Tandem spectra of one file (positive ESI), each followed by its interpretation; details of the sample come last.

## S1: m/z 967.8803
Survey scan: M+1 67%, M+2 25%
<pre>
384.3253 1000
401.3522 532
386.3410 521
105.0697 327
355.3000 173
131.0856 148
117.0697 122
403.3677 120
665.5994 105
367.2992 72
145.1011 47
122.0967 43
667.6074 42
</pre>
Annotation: Small ions: 131.0856 C10H11+, 117.0697 C9H9+, 105.0697 C8H9+. No formula scored well. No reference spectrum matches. Retention time: 1543 s.

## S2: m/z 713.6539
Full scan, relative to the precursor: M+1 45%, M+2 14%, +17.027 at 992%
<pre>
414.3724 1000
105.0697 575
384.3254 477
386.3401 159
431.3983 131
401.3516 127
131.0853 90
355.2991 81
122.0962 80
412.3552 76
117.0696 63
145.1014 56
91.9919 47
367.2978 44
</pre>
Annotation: Small ions: 145.1014 C11H13+, 131.0853 C10H11+, 122.0962 C8H12N+, 117.0696 C9H9+, 105.0697 C8H9+. Formula candidates: C46H85N2O3+ (94% of fragment height). If right, neutral C46H84N2O3, [M+H]+. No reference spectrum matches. Retention time: 1546 s.

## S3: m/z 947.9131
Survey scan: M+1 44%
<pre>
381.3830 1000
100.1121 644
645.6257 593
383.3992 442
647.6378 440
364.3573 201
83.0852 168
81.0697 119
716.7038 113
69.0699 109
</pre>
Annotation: Small ions: 100.1121 C6H14N+, 83.0852 C6H11+, 81.0697 C6H9+, 69.0699 C5H9+. No formula scored well. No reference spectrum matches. Retention time: 1532 s.

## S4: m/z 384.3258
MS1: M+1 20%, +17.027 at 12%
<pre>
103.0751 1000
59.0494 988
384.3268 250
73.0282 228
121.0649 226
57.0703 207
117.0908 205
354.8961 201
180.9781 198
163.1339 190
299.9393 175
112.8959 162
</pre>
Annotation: Small ions: 121.0649 C8H9O+, 73.0282 C3H5O2+, 59.0494 C3H7O+, 57.0703 C4H9+. No formula scored well. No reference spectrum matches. Retention time: 1553 s.

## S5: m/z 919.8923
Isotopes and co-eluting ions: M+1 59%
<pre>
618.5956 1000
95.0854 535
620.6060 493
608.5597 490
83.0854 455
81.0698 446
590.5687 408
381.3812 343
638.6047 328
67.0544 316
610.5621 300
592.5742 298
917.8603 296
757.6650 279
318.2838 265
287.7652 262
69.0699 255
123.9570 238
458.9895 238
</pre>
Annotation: Small ions: 95.0854 C7H11+, 83.0854 C6H11+, 81.0698 C6H9+, 69.0699 C5H9+, 67.0544 C5H7+. No formula scored well. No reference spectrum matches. Retention time: 1536 s.

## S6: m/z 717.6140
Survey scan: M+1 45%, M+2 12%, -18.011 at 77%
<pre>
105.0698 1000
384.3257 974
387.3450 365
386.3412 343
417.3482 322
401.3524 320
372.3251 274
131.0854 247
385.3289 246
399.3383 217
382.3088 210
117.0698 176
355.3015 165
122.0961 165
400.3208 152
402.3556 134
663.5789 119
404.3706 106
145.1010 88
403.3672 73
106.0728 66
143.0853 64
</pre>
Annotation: Small ions: 145.1010 C11H13+, 143.0853 C11H11+, 131.0854 C10H11+, 122.0961 C8H12N+, 117.0698 C9H9+, 105.0698 C8H9+. Formula candidates: C44H81N2O5+ (93% of fragment height). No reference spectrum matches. Retention time: 1534 s.

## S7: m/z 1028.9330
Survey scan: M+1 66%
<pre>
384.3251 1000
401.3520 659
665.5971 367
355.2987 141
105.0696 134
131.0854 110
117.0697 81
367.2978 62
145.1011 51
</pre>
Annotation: Small ions: 145.1011 C11H13+, 131.0854 C10H11+, 117.0697 C9H9+, 105.0696 C8H9+. No formula scored well. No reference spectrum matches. Retention time: 1553 s.

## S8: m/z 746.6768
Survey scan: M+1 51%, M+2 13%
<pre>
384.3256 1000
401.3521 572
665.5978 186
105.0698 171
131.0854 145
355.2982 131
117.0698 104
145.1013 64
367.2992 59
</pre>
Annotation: Small ions: 145.1013 C11H13+, 131.0854 C10H11+, 117.0698 C9H9+, 105.0698 C8H9+. Formula candidates: C46H88N3O4+ (100% of fragment height). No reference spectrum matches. Retention time: 1538 s.

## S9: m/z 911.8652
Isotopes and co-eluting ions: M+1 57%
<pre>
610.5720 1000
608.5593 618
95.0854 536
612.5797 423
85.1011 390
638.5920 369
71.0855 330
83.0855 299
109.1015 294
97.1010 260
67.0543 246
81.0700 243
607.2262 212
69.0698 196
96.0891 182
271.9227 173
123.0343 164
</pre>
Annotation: Small ions: 109.1015 C8H13+, 97.1010 C7H13+, 95.0854 C7H11+, 85.1011 C6H13+, 83.0855 C6H11+, 81.0700 C6H9+, 71.0855 C5H11+, 67.0543 C5H7+. No formula scored well. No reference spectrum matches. Retention time: 1536 s.

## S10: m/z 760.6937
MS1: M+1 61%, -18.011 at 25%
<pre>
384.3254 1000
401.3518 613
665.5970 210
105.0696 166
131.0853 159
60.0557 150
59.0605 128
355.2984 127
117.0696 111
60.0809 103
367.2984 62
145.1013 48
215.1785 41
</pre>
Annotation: Small ions: 131.0853 C10H11+, 117.0696 C9H9+, 105.0696 C8H9+, 60.0809 C3H10N+, 59.0605 C2H7N2+. No formula scored well. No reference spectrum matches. Retention time: 1553 s.

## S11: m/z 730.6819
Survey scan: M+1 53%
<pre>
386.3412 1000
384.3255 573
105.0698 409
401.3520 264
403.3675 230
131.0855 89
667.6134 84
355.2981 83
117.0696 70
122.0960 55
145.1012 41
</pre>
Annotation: Small ions: 131.0855 C10H11+, 122.0960 C8H12N+, 117.0696 C9H9+, 105.0698 C8H9+. Formula candidates: C46H88N3O3+ (98% of fragment height). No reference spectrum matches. Retention time: 1557 s.

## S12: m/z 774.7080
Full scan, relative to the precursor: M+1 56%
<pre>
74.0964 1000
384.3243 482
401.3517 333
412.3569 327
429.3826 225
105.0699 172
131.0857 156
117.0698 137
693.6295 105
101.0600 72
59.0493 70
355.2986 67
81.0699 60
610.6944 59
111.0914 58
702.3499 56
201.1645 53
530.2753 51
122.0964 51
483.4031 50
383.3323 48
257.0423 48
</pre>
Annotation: Small ions: 131.0857 C10H11+, 117.0698 C9H9+, 111.0914 C6H11N2+, 105.0699 C8H9+, 101.0600 C5H9O2+, 81.0699 C6H9+, 74.0964 C4H12N+, 59.0493 C3H7O+. No formula scored well. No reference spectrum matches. Retention time: 1542 s.

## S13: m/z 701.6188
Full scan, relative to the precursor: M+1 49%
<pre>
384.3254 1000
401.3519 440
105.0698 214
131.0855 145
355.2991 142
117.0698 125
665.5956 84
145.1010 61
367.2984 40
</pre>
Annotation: Tentatively CCCCCCC(O)CCCCCCCCCCC(=O)NCc1cccc(CNC(=O)CCCCCCCCCCC(O)CCCCCC)c1 or a related isomer (C44H80N2O4, [M+H]+). Estimated probability 0.54. Retention time: 1552 s.
Ranked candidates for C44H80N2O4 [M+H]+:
  CCCCCCC(O)CCCCCCCCCCC(=O)NCc1cccc(CNC(=O)CCCCCCCCCCC(O)CCCCCC)c1, p=0.54
  other, p=0.46

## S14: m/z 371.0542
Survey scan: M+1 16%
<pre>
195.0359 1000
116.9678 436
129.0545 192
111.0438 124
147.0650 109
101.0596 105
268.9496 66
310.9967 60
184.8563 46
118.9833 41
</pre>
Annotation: Reads as metal adduct ion. Estimated probability 0.78. Retention time: 1534 s.

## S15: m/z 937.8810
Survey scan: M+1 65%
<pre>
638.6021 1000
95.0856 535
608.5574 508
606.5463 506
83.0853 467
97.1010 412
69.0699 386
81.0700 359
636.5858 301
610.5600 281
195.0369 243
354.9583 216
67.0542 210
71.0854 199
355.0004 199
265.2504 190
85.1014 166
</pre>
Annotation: Small ions: 97.1010 C7H13+, 95.0856 C7H11+, 85.1014 C6H13+, 83.0853 C6H11+, 81.0700 C6H9+, 71.0854 C5H11+, 69.0699 C5H9+, 67.0542 C5H7+. No formula scored well. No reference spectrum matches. Retention time: 1532 s.

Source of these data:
Species: Homo sapiens
Mass spectrometer: Thermo Q Exactive Orbitrap
Sample: method: reversed phase C30, positive mode; time: 24 hours; genotype: wild type; material: lung cancer cells; strain: A549; chromatography: Reversed phase; Phenomenex Kinetex C18 (150 x 2.1mm,2.6um)
Dataset: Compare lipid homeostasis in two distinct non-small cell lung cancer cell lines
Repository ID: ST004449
